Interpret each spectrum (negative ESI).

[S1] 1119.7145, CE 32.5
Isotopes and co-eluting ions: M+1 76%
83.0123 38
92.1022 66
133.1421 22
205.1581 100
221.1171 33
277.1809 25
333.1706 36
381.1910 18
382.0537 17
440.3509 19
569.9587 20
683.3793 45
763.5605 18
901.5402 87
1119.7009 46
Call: Tentatively CC(C)(C)c1cc(CCC(=O)OC(OC(=O)CCc2cc(C(C)(C)C)c(O)c(C(C)(C)C)c2)(OC(=O)CCc2cc(C(C)(C)C)c(O)c(C(C)(C)C)c2)OC(=O)CCc2cc(C(C)(C)C)c(O)c(C(C)(C)C)c2)cc(C(C)(C)C)c1O or a related isomer (C69H100O12, [M-H]-). Observed at 195 s.

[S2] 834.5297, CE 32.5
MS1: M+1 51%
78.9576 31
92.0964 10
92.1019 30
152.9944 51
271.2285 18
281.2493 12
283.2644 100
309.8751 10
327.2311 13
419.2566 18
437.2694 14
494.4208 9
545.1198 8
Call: The ion is C46H77NO10P-. This scan alone may not settle the call. Observed at 196 s.

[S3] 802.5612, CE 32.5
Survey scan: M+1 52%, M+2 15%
59.0123 9
76.9667 4
135.1321 4
168.0419 5 C4H11NO4P-
183.0826 4
241.2166 33 C15H29O2-
279.2328 100 C18H31O2-
438.2544 5
543.5182 5
715.7584 5
747.5129 5
763.2999 5
Call: C43H81NO10P-; most likely C42H80NO8P as [M+HCOO]-. No structure assigned. Estimated probability 0.88. Observed at 197 s.

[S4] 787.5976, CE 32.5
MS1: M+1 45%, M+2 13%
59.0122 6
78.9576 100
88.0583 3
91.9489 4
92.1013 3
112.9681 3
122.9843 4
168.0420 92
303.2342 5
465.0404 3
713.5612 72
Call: Tentative composition C43H84N2O8P-. The call may need more than this one scan. Observed at 198 s.

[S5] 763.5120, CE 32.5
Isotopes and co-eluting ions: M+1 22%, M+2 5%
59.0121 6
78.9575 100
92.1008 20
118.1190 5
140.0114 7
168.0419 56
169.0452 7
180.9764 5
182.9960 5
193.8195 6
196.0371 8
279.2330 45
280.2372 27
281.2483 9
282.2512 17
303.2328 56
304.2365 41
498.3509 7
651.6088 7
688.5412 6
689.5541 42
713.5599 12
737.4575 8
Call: Tentative composition C43H73NO8P-. What was isolated is the M+1 isotope of that ion. Observed at 198 s.

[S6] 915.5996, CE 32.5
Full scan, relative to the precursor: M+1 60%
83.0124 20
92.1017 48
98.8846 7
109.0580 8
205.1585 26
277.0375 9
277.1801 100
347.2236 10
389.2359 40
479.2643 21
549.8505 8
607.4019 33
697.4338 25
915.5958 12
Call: The ion is C56H83O10-. This scan alone may not settle the call. Observed at 198 s.

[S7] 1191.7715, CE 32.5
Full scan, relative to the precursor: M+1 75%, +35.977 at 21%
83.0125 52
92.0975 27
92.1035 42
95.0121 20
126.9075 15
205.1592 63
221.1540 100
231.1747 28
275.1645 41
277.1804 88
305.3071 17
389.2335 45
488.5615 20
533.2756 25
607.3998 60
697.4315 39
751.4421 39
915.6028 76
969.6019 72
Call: Tentative composition C73H107O13-. Observed at 199 s.

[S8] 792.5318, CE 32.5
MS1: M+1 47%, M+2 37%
92.0992 10
168.0418 3
224.0701 3
255.2330 30 C16H31O2-
279.2328 100 C18H31O2-
279.2636 5
Call: A weak lead: PC 34:2, C42H80NO8P, [M+Cl]-. Estimated probability 0.50. Observed at 200 s.

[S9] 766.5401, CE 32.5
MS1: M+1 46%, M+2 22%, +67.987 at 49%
69.0552 17
92.0997 71
115.1288 24
154.0030 27
203.0523 23
255.2329 100 C16H31O2-
257.8001 24
303.2332 95
373.1089 24
674.1717 26
Call: C43H77NO8P-; most likely C43H78NO8P as [M-H]-. No structure assigned. Estimated probability 0.88. Observed at 200 s.
Possible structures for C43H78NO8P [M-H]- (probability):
  CCCCCC=CCC=CCC=CCC=CCCCC(=O)OC(COC(=O)CCCCCCCCCCCCCCC)COP(=O)(O)OCCN(C)C: 0.17
  CCC=CCC=CCC=CCC=CCCCCCCC(=O)OCC(COP(=O)(O)OCCN(C)C)OC(=O)CCCCCCCCCCCCCCC: 0.16
  CCC=CCC=CCC=CCCCCCCCC(=O)OCC(COP(=O)(O)OCCN(C)C)OC(=O)CCCCCCCC=CCCCCCCCC: 0.03
  not listed: 0.64

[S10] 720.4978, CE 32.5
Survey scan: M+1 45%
59.0124 9
78.9576 17
92.0998 10
104.0187 6
140.0112 7 C2H7NO4P-
196.0372 9 C5H11NO5P-
257.2280 26
301.2170 100 C20H29O2-
303.2328 10 C20H31O2-
418.2765 9
433.0305 6
436.2824 22 C21H43NO6P-
Call: A weak lead: PE O-36:6, C41H72NO7P, [M-H]-. Estimated probability 0.51. Observed at 200 s.

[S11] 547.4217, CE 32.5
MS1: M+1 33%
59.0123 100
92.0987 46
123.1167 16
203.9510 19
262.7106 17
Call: Tentative composition C30H59O8-. Some main peaks are unassigned, so the spectrum may be mixed. Observed at 202 s.

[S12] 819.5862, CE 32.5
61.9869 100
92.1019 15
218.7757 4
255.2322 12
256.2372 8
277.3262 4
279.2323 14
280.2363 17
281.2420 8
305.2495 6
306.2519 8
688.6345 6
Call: Tentative composition C43H84N2O10P-. This ion alone may not settle the call. Some main peaks are unassigned, so the spectrum may be mixed. The spectrum may be mixed. Observed at 202 s.

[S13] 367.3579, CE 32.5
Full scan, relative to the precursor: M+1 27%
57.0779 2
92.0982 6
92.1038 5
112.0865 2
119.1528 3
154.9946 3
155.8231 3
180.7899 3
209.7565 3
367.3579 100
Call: Tentative composition C24H47O2-. Observed at 203 s.

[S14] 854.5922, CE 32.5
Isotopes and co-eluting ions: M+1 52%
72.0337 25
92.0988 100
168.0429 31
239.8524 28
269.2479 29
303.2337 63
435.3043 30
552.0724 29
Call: The ion is C47H85NO10P-. This scan alone may not settle the call. Observed at 203 s.

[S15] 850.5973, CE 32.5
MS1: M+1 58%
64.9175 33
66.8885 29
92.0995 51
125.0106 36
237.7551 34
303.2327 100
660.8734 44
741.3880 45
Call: Tentative composition C48H85NO9P-. This ion alone may not settle the call. Some main peaks are unassigned, so the spectrum may be mixed. Observed at 203 s.

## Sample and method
Sample origin: Homo sapiens
Instrument: Thermo Q Exactive Orbitrap
Sample: method: lipidomics, negative mode; extract: MeOH:MeCN:H2O (5:3:2); material: cultured CD34+-derived reticulocytes
Dataset: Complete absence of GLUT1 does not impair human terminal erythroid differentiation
